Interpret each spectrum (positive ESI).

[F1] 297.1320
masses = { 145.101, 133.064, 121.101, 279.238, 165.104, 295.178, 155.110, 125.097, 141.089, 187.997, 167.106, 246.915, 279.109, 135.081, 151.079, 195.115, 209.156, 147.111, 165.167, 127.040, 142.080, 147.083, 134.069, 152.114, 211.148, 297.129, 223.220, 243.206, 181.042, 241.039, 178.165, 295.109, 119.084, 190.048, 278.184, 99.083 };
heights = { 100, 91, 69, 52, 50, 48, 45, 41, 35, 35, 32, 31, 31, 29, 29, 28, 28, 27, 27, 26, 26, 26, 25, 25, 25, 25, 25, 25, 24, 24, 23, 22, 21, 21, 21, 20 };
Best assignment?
Tentative composition C15H21O6+. This scan alone may not settle the call. Much of the strong signal is not assigned to this ion. It comes off at 4.8 min.

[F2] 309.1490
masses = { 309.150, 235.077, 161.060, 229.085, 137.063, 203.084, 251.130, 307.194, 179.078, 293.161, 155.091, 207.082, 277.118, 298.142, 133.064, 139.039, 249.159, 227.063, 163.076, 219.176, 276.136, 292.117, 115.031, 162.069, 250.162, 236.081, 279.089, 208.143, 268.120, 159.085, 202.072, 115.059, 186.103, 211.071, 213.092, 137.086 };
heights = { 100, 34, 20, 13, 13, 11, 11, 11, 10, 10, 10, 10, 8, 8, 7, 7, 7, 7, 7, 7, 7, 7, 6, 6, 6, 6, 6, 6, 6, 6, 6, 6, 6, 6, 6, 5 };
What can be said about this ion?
The ion is C20H21O3+. This scan alone may not settle the call. It comes off at 4.6 min.

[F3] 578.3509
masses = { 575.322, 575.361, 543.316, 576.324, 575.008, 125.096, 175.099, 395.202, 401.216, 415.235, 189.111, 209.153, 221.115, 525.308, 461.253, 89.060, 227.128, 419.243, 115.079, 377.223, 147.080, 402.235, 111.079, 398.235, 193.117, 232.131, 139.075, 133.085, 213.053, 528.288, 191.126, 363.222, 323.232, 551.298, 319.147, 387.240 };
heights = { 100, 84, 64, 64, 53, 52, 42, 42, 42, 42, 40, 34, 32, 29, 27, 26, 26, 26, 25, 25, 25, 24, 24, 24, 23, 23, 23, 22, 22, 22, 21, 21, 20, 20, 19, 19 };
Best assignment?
Tentative composition C28H52NO11+. This scan alone may not settle the call. It comes off at 4.8 min.

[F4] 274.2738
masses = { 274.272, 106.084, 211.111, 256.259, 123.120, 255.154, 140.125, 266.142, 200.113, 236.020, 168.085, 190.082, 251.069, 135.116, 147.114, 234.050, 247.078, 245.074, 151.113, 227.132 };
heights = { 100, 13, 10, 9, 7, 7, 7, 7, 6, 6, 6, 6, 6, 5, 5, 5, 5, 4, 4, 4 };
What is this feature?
Tentative composition C16H36NO2+. It comes off at 4.5 min.

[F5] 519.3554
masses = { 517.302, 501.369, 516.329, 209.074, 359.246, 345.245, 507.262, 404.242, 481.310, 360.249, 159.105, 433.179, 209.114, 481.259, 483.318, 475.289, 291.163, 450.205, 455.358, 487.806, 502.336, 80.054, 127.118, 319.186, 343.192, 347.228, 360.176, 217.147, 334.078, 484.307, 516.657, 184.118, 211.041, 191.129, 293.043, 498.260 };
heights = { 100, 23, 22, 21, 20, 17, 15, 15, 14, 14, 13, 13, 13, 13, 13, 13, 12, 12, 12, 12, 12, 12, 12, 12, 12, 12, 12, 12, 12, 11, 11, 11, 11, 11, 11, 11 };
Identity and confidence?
Tentative composition C27H51O9+. This scan alone may not settle the call. It comes off at 4.8 min.

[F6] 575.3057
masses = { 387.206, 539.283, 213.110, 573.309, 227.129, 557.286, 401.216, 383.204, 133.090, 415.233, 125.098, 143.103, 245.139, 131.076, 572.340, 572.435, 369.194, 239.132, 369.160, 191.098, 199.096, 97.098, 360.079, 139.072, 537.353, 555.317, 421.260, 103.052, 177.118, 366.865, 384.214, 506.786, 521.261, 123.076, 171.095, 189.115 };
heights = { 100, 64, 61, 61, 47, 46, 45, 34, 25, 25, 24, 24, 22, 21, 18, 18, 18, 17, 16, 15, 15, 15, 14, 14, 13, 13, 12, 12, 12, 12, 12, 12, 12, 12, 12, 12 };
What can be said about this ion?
Tentative composition C28H47O12+. This scan alone may not settle the call. Much of the strong signal is not assigned to this ion. It comes off at 4.7 min.

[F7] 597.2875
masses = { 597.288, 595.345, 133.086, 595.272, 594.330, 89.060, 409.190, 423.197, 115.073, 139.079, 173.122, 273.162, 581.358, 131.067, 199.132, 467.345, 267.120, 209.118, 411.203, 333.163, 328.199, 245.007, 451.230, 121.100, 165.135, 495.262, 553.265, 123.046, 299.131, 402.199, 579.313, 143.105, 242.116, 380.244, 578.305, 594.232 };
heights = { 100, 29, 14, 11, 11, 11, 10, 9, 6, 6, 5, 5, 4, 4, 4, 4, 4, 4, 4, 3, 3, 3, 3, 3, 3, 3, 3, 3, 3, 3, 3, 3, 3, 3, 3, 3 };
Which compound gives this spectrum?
Tentative composition C28H46NaO12+. This scan alone may not settle the call. It comes off at 4.7 min.

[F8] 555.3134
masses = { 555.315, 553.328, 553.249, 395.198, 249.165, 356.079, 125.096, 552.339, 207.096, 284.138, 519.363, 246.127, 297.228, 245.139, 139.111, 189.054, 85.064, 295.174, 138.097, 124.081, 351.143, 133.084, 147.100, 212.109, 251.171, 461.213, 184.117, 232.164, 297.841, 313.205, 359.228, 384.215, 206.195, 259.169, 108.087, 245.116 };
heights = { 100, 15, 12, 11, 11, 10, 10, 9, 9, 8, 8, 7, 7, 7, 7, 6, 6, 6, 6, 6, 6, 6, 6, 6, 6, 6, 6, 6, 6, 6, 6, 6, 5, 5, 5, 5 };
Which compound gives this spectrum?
Tentative composition C27H48NaO10+. Another ion of the same compound would help confirm this. It comes off at 4.7 min.

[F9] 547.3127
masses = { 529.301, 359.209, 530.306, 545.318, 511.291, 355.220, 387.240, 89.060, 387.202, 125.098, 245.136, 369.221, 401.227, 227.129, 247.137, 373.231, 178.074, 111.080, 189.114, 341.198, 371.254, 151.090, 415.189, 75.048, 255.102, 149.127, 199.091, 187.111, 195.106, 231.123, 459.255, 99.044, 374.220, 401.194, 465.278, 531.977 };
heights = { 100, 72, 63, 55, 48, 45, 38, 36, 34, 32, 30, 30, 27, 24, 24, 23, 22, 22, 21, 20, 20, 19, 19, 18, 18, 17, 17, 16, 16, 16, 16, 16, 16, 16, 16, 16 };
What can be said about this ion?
Neutral losses: H2O to 529.301, 2 H2O to 511.291. By mass alone: 111.080 C7H11O+, 99.044 C5H7O2+, 89.060 C4H9O2+. No confident formula. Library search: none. It comes off at 4.6 min.

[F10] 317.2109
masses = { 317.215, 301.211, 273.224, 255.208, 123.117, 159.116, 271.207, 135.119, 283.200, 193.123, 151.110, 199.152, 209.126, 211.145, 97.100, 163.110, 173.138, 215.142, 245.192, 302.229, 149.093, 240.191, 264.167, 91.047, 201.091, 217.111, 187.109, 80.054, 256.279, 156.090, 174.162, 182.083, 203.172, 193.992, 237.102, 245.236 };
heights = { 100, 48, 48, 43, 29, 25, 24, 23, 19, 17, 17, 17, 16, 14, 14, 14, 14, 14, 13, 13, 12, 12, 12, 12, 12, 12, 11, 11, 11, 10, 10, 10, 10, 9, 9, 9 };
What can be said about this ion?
By mass alone: 159.116 C12H15+, 123.117 C9H15+. No confident formula. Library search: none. It comes off at 4.7 min.

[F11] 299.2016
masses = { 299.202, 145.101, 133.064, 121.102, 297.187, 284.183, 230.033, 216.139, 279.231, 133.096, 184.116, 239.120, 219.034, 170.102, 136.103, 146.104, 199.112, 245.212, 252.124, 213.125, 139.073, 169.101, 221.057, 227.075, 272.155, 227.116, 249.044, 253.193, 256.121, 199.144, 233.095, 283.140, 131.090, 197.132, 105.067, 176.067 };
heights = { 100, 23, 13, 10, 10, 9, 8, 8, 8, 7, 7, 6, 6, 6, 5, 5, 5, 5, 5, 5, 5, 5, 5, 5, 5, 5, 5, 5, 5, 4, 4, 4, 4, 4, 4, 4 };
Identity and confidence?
By mass alone: 169.101 C13H13+, 145.101 C11H13+, 121.102 C9H13+. Formula candidates: C20H27O2+ 0.12. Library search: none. It comes off at 4.7 min.

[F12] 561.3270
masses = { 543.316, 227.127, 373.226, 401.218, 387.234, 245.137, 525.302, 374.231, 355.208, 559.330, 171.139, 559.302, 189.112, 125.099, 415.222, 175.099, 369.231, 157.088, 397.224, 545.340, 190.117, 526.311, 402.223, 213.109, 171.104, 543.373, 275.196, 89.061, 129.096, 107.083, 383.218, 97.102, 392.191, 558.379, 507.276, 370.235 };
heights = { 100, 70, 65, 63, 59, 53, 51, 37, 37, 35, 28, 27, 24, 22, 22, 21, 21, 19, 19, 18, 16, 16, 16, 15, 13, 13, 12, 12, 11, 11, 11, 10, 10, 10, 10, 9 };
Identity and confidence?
Neutral losses: H2O to 543.316. Formula candidates: C29H45N4O7+ 0.25. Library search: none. It comes off at 4.8 min.

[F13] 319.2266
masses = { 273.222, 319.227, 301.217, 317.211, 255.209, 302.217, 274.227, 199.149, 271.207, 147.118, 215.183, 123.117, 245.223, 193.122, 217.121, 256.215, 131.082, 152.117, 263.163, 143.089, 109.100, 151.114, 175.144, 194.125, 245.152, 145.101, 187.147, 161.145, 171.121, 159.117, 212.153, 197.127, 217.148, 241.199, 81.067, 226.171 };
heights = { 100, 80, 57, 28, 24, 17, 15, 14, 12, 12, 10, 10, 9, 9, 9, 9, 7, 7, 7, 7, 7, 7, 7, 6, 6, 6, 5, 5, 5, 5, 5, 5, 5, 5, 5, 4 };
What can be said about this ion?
The ion is C20H31O3+. This scan alone may not settle the call. It comes off at 4.6 min.

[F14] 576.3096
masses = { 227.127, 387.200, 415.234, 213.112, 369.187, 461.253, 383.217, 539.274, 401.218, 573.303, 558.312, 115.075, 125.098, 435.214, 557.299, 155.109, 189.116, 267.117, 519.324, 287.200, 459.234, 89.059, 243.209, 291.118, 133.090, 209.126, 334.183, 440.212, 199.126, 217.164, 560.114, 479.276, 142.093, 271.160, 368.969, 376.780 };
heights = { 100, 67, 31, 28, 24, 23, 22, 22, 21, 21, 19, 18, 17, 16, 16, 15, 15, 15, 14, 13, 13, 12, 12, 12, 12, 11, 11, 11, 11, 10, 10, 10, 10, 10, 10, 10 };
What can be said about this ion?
Ion C28H47O12+, likely [M+H]+ of C28H46O12; structure open. What was isolated is the M+1 isotope of that ion. (p = 0.77). It comes off at 4.7 min.

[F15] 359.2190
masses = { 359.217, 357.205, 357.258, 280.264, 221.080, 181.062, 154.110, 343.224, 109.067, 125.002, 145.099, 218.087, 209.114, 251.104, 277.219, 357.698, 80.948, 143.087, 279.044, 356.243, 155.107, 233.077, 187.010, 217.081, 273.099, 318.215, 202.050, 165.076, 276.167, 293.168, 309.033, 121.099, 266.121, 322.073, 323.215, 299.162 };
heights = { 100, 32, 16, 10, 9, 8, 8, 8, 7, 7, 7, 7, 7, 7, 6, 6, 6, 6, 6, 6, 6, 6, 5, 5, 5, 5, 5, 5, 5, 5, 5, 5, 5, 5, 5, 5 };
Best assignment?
Tentative composition C20H32NaO4+. It comes off at 4.6 min.

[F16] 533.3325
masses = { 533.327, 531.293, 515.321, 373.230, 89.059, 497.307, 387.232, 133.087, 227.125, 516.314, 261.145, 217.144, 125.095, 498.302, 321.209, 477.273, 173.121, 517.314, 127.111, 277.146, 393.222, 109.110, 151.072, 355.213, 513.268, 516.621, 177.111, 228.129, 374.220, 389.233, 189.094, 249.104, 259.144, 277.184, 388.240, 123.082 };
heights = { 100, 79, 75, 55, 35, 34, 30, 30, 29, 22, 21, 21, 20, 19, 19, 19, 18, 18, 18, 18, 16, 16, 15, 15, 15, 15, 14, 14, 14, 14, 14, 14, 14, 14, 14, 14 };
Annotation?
Neutral losses: H2O to 515.321. By mass alone: 127.111 C8H15O+, 89.059 C4H9O2+. No confident formula. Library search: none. It comes off at 4.7 min.
